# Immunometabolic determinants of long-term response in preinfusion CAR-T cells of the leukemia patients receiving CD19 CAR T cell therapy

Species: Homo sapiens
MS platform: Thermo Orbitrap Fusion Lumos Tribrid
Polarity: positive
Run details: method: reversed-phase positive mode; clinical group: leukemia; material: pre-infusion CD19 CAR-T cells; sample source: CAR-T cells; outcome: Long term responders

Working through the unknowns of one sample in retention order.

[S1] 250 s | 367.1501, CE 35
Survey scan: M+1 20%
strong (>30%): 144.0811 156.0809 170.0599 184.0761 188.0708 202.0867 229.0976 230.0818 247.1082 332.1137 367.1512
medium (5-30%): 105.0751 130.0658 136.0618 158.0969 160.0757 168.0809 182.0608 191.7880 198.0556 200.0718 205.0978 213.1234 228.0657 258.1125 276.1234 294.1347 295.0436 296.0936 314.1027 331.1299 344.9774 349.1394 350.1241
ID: Candidate ion formulas, none certain: C17H23N2O7+ (score 0.93, explains 85%). The first would be C17H22N2O7 as [M+H]+. If C17H23N2O7+: fragment formulas: 350.1241 C17H20NO7+, 349.1394 C17H21N2O6+, 332.1137 C17H18NO6+, 314.1027 C17H16NO5+, 276.1234 C15H18NO4+, 258.1125 C15H16NO3+, 247.1082 C13H15N2O3+, 230.0818 C13H12NO3+, 229.0976 C13H13N2O2+, 213.1234 C10H17N2O3+, 205.0978 C11H13N2O2+, 202.0867 C12H12NO2+, 198.0556 C12H8NO2+, 188.0708 C11H10NO2+, 184.0761 C12H10NO+, 182.0608 C12H8NO+, 170.0599 C11H8NO+, 168.0809 C12H10N+, 160.0757 C10H10NO+, 158.0969 C11H12N+, 156.0809 C11H10N+, 144.0811 C10H10N+, 130.0658 C9H8N+. Losses from the precursor: H2O to 349.1394, H2O + NH3 to 332.1137, 2 H2O to 331.1299, C6H10O5 to 205.0978.

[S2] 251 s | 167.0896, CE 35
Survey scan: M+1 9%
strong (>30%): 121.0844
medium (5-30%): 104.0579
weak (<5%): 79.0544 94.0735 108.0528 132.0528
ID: Composition C9H12NO2+; not identified further. What was isolated is the M+1 isotope of that ion.

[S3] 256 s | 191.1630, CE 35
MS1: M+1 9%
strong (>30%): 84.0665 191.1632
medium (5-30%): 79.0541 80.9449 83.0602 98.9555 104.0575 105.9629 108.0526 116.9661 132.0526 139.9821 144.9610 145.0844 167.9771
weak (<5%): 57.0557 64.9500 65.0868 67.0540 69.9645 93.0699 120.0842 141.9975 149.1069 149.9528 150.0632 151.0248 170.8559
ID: Unassigned.
